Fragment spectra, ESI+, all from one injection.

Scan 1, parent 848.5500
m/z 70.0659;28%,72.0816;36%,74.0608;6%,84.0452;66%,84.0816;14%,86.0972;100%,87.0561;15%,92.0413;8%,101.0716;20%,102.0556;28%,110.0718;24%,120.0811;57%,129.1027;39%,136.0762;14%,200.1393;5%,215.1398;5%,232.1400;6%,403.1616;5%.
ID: Small ions: 120.0811 C8H10N+, 102.0556 C4H8NO2+, 101.0716 C4H9N2O+, 87.0561 C3H7N2O+, 86.0972 C5H12N+, 84.0816 C5H10N+, 84.0452 C4H6NO+, 74.0608 C3H8NO+, 72.0816 C4H10N+, 70.0659 C4H8N+. Elutes at 474 s.

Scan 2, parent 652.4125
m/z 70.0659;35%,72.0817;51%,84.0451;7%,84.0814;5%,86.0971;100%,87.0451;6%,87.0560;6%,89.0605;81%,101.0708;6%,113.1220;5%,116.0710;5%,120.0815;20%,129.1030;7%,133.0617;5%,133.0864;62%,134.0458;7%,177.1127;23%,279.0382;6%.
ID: Small ions: 120.0815 C8H10N+, 116.0710 C5H10NO2+, 101.0708 C4H9N2O+, 89.0605 C4H9O2+, 87.0560 C3H7N2O+, 87.0451 C4H7O2+, 86.0971 C5H12N+, 84.0814 C5H10N+, 84.0451 C4H6NO+, 72.0817 C4H10N+, 70.0659 C4H8N+. Elutes at 474 s.

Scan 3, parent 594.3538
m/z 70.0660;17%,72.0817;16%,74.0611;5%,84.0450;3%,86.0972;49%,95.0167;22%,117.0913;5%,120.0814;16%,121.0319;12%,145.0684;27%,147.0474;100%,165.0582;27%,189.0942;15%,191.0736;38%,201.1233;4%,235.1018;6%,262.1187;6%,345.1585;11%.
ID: Small ions: 120.0814 C8H10N+, 86.0972 C5H12N+, 72.0817 C4H10N+, 70.0660 C4H8N+. Elutes at 475 s.

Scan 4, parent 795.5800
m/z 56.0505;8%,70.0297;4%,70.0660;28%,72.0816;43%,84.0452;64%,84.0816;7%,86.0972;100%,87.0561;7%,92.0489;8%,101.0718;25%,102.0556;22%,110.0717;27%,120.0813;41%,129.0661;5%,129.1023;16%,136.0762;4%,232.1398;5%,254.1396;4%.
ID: Small ions: 120.0813 C8H10N+, 102.0556 C4H8NO2+, 101.0718 C4H9N2O+, 87.0561 C3H7N2O+, 86.0972 C5H12N+, 84.0816 C5H10N+, 84.0452 C4H6NO+, 72.0816 C4H10N+, 70.0660 C4H8N+, 56.0505 C3H6N+. Elutes at 475 s.

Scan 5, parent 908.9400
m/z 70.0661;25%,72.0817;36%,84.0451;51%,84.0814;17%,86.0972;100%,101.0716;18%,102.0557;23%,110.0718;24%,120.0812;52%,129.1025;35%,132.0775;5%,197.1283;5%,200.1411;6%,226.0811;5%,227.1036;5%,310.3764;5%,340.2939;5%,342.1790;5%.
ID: Small ions: 120.0812 C8H10N+, 102.0557 C4H8NO2+, 101.0716 C4H9N2O+, 86.0972 C5H12N+, 84.0814 C5H10N+, 84.0451 C4H6NO+, 72.0817 C4H10N+, 70.0661 C4H8N+. Elutes at 475 s.

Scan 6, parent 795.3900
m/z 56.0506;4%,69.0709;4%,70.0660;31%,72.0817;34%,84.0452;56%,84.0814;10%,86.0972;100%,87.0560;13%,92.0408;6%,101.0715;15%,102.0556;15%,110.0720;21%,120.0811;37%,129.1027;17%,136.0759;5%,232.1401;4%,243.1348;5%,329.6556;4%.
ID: Small ions: 120.0811 C8H10N+, 102.0556 C4H8NO2+, 101.0715 C4H9N2O+, 87.0560 C3H7N2O+, 86.0972 C5H12N+, 84.0814 C5H10N+, 84.0452 C4H6NO+, 72.0817 C4H10N+, 70.0660 C4H8N+. Elutes at 476 s.

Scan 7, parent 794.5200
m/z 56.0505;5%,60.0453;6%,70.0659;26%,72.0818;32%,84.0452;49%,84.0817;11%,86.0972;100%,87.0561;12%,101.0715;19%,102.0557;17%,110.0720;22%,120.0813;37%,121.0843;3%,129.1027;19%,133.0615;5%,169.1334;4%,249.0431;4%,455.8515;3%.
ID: Small ions: 120.0813 C8H10N+, 102.0557 C4H8NO2+, 101.0715 C4H9N2O+, 87.0561 C3H7N2O+, 86.0972 C5H12N+, 84.0817 C5H10N+, 84.0452 C4H6NO+, 72.0818 C4H10N+, 70.0659 C4H8N+, 60.0453 C2H6NO+. Elutes at 476 s.

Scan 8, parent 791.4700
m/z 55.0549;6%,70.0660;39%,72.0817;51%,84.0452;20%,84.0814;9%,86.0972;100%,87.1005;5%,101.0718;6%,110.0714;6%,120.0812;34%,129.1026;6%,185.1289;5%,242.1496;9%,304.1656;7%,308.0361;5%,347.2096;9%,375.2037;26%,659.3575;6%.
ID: Small ions: 120.0812 C8H10N+, 110.0714 C5H8N3+, 101.0718 C4H9N2O+, 86.0972 C5H12N+, 84.0814 C5H10N+, 84.0452 C4H6NO+, 72.0817 C4H10N+, 70.0660 C4H8N+, 55.0549 C4H7+. Elutes at 476 s.

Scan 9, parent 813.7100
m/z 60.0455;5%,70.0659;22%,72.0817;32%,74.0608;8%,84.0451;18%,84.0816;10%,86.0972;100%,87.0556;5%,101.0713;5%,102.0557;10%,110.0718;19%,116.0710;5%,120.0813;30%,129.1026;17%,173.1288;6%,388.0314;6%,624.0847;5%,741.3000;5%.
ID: Small ions: 120.0813 C8H10N+, 102.0557 C4H8NO2+, 86.0972 C5H12N+, 84.0816 C5H10N+, 84.0451 C4H6NO+, 74.0608 C3H8NO+, 72.0817 C4H10N+, 70.0659 C4H8N+, 60.0455 C2H6NO+. Elutes at 477 s.

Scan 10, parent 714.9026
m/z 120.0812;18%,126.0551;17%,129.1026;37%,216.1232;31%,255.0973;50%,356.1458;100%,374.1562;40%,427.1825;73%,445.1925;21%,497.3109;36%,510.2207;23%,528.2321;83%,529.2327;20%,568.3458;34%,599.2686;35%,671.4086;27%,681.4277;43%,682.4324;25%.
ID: Small ions: 120.0812 C8H10N+. Elutes at 478 s.

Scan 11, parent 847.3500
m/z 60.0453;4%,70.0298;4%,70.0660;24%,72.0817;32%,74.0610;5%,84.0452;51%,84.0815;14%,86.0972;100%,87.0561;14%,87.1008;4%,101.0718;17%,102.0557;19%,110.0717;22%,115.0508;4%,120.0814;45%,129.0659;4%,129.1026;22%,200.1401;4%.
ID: Small ions: 120.0814 C8H10N+, 102.0557 C4H8NO2+, 101.0718 C4H9N2O+, 87.0561 C3H7N2O+, 86.0972 C5H12N+, 84.0815 C5H10N+, 84.0452 C4H6NO+, 72.0817 C4H10N+, 70.0660 C4H8N+. Elutes at 478 s.

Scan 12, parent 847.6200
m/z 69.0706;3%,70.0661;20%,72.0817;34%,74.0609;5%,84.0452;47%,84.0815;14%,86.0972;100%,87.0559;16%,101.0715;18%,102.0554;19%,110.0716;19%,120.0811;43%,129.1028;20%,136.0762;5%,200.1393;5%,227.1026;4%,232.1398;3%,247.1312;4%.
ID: Small ions: 120.0811 C8H10N+, 102.0554 C4H8NO2+, 101.0715 C4H9N2O+, 87.0559 C3H7N2O+, 86.0972 C5H12N+, 84.0815 C5H10N+, 84.0452 C4H6NO+, 72.0817 C4H10N+, 70.0661 C4H8N+. Elutes at 478 s.

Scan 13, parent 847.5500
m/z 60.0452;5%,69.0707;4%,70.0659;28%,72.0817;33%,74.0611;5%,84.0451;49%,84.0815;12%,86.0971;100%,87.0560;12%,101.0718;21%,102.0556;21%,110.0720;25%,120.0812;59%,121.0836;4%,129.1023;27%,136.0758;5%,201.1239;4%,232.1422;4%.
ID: Small ions: 120.0812 C8H10N+, 102.0556 C4H8NO2+, 101.0718 C4H9N2O+, 87.0560 C3H7N2O+, 86.0971 C5H12N+, 84.0815 C5H10N+, 84.0451 C4H6NO+, 72.0817 C4H10N+, 70.0659 C4H8N+, 60.0452 C2H6NO+. Elutes at 479 s.

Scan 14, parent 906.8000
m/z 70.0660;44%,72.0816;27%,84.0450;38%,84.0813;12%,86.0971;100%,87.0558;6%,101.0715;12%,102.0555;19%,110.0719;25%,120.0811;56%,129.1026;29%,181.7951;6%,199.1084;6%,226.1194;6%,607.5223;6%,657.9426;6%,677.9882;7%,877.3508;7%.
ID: Small ions: 120.0811 C8H10N+, 102.0555 C4H8NO2+, 101.0715 C4H9N2O+, 87.0558 C3H7N2O+, 86.0971 C5H12N+, 84.0813 C5H10N+, 84.0450 C4H6NO+, 72.0816 C4H10N+, 70.0660 C4H8N+. Elutes at 479 s.

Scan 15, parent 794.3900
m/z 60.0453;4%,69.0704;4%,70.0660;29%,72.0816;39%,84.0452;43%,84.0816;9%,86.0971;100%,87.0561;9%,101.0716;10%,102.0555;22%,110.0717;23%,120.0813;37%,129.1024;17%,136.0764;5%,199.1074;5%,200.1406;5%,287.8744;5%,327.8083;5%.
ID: Small ions: 120.0813 C8H10N+, 102.0555 C4H8NO2+, 101.0716 C4H9N2O+, 87.0561 C3H7N2O+, 86.0971 C5H12N+, 84.0816 C5H10N+, 84.0452 C4H6NO+, 72.0816 C4H10N+, 70.0660 C4H8N+. Elutes at 481 s.

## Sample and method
Organism: Nostoc punctiforme
Acquired on: Q Exactive
Preparation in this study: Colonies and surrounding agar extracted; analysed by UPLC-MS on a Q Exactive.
Extract: colony and surrounding agar
Genotype: pks2 knockout
Strain: ATCC 29133 (PCC 73102)
Data set: Nostoc punctiforme ATCC 29133
Accession: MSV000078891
